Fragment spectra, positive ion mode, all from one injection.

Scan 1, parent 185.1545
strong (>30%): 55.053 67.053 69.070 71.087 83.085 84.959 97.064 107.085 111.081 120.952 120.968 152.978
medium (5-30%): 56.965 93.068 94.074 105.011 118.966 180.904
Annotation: Likely formula C11H20O2 ([M+H]+, ion C11H21O2+). Confidence 0.74. Eluted at 14.7 min.
Candidates for C11H20O2 [M+H]+, with the chance of each: 0.24 CCCCCCC1(C)CCC(=O)O1; 0.04 delta-Undecalactone, CCCCCCC1CCCC(=O)O1; 0.72 not listed
Peak formulas, by exact mass: 111.081 = C7H11O+ loss of C4H10O; 107.085 = C8H11+ loss of C3H10O2; 97.064 = C6H9O+ loss of C5H12O; 83.085 = C6H11+; 71.087 = C5H11+; 69.070 = C5H9+; 67.053 = C5H7+; 55.053 = C4H7+

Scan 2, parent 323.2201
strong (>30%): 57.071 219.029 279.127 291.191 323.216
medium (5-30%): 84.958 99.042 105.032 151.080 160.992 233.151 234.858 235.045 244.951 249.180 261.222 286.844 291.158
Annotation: Mass differences fit CH4O to 291.191. Eluted at 14.7 min.

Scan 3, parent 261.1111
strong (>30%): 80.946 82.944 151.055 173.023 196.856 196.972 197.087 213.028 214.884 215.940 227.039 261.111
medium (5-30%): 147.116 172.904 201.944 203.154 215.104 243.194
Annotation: Mass differences fit CH2O2 to 215.104. Eluted at 14.7 min.

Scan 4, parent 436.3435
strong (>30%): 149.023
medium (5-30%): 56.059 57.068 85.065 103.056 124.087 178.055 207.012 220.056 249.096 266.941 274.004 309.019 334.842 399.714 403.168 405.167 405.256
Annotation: Best ion formula, uncertain: C26H46NO4+. Much of the strong signal is not assigned to this ion. Eluted at 14.7 min.

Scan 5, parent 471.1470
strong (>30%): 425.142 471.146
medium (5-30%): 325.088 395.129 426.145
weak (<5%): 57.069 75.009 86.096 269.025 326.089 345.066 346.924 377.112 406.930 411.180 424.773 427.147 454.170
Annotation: Ranked ion formulas (unconfirmed): C16H27N2O14+ 0.67. If right, neutral C16H26N2O14, [M+H]+. Assuming C16H27N2O14+: assigned ions: 425.142 C15H25N2O12+, 395.129 C14H23N2O11+, 345.066 C10H17O13+, 325.088 C10H17N2O10+, 86.096 C5H12N+. Mass differences fit CH2O2 to 425.142, C6H10O4 to 325.088. Eluted at 14.8 min.

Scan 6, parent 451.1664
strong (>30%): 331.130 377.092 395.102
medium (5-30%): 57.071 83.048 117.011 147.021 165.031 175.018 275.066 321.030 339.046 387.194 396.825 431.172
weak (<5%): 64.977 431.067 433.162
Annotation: Mass differences fit C4H8 to 395.102. Eluted at 14.8 min.

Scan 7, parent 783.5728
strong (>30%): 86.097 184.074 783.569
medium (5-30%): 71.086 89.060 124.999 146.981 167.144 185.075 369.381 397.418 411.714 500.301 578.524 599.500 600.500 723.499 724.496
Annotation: Mass differences fit C3H9N to 724.496. Eluted at 14.9 min.

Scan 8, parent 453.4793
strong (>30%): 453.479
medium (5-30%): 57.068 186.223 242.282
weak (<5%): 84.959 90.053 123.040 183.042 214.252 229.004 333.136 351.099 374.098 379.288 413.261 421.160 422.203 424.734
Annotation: Best ion formula, uncertain: C29H61N2O+. Eluted at 14.9 min.

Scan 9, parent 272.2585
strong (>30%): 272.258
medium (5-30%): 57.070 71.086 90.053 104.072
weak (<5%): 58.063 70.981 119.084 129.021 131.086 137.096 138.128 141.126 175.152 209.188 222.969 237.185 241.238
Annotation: Likely formula C16H33NO2 ([M+H]+, ion C16H34NO2+). Confidence 0.87. Eluted at 15.0 min.
Candidates, with the chance of each: 0.46 2-(Dodecyldimethylammonio)acetate, CCCCCCCCCCCC[N+](C)(C)CC(=O)[O-] as [M+H]+; 0.06 Dodecyl methacrylate, C=C(C)C(=O)OCCCCCCCCCCCC as [M+NH4]+; 0.48 not listed
Peak formulas, by exact mass: 272.258 = C16H34NO2+ precursor; 209.188 = C14H25O+ loss of C2H9NO; 141.126 = C9H17O+; 138.128 = C9H16N+; 137.096 = C9H13O+; 104.072 = C4H10NO2+; 90.053 = C3H8NO2+; 71.086 = C5H11+; 57.070 = C4H9+

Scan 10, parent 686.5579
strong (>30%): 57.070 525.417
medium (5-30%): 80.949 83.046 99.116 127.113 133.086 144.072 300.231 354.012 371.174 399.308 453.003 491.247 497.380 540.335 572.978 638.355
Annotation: Unknown. Eluted at 15.0 min.

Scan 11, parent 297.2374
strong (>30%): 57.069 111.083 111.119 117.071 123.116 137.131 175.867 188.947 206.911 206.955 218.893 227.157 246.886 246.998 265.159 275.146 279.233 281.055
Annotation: No confident match or formula. Eluted at 15.0 min.

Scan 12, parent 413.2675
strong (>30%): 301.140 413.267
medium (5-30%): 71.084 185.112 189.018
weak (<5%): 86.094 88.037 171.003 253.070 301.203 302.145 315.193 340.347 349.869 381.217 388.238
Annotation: Tentatively Diisooctyl phthalate, CC(C)CCCCCOC(=O)c1ccccc1C(=O)OCCCCCC(C)C or a related isomer (C24H38O4, [M+Na]+). Class: Benzene and substituted derivatives. Confidence 0.63. Eluted at 15.0 min.
Candidates for C24H38O4 [M+Na]+, with the chance of each: 0.30 Dioctyl Phthalate, CCCCCCCCOC(=O)c1ccccc1C(=O)OCCCCCCCC; 0.15 Diisooctyl phthalate, CC(C)CCCCCOC(=O)c1ccccc1C(=O)OCCCCCC(C)C; 0.55 not listed
Peak formulas, by exact mass: 413.267 = C24H38NaO4+ precursor; 301.140 = C16H22NaO4+; 71.084 = C5H11+

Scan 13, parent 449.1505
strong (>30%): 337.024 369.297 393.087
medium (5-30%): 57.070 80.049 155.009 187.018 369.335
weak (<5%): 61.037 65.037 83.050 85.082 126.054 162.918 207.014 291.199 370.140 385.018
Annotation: Mass differences fit C4H8 to 393.087. Eluted at 15.1 min.

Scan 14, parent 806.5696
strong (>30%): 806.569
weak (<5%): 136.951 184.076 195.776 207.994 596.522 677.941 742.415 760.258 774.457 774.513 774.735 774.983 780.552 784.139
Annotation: Likely formula C46H80NO8P ([M+H]+, ion C46H81NO8P+). Confidence 0.77. Eluted at 15.1 min.
Peak formulas, by exact mass: 806.569 = C46H81NO8P+ precursor; 780.552 = C44H79NO8P+ loss of C2H2; 184.076 = C12H10NO+

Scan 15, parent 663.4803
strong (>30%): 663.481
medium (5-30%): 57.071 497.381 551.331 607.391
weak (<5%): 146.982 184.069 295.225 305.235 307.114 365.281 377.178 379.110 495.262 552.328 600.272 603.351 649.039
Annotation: Best ion formula, uncertain: C37H68NaO8+. Another ion of the same compound would help confirm this. Eluted at 15.2 min.

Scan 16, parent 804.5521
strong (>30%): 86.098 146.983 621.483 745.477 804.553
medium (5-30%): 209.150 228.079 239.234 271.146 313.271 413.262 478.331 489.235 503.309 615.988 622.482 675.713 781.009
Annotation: Likely formula C44H80NO8P ([M+Na]+, ion C44H80NNaO8P+). Confidence 0.74. Eluted at 15.2 min.
Peak formulas, by exact mass: 804.553 = C44H80NNaO8P+ precursor; 745.477 = C41H71NaO8P+ loss of C3H9N; 489.235 = C25H39NaO6P+; 313.271 = C19H37O3+; 209.150 = C11H22NaO2+; 86.098 = C5H12N+

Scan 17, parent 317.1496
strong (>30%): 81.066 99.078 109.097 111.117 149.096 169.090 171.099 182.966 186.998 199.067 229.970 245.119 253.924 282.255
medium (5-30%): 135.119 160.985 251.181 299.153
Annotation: Unknown. Eluted at 15.2 min.

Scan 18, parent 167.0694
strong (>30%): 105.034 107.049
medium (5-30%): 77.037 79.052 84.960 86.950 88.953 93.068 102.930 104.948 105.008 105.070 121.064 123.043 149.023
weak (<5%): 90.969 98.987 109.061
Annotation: Best ion formula, uncertain: C9H11O3+. Confidence 0.73. Eluted at 15.2 min.
Peak formulas, by exact mass: 123.043 = C7H7O2+ loss of C2H4O; 121.064 = C8H9O+ loss of CH2O2; 107.049 = C7H7O+ loss of C2H4O2; 105.070 = C8H9+ loss of CH2O3; 105.034 = C7H5O+ loss of C2H6O2; 77.037 = C6H5+ loss of C3H6O3

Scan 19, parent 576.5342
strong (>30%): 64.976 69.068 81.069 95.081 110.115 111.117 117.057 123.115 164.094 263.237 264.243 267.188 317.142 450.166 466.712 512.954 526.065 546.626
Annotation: No annotation. Eluted at 15.2 min.

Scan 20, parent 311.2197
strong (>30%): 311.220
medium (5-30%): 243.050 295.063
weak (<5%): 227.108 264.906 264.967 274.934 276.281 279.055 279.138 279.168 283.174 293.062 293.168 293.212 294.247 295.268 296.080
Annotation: Unknown. Eluted at 15.3 min.

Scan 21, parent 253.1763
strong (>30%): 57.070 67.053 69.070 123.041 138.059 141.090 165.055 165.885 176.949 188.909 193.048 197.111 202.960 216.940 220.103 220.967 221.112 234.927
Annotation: Mass differences fit C4H8 to 197.111. Eluted at 15.3 min.

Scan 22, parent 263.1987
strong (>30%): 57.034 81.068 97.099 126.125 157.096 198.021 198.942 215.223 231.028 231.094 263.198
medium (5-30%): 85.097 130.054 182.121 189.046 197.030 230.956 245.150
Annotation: Not annotated. Eluted at 15.4 min.

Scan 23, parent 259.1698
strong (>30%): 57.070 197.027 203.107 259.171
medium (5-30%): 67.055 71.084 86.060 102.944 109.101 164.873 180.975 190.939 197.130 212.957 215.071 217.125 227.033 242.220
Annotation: Mass differences fit C4H8 to 203.107. Eluted at 15.4 min.

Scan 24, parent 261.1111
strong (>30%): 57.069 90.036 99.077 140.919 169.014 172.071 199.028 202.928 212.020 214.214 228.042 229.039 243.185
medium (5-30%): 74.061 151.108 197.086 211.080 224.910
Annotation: Not annotated. Eluted at 15.4 min.

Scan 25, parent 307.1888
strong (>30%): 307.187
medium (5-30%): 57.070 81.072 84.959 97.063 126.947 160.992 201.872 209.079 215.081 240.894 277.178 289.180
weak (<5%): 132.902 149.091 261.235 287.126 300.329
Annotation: Mass differences fit CH2O to 277.178. Eluted at 15.4 min.

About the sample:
MS platform: 6545 Q-TOF LC/MS
Run details: run type: blank
Dataset: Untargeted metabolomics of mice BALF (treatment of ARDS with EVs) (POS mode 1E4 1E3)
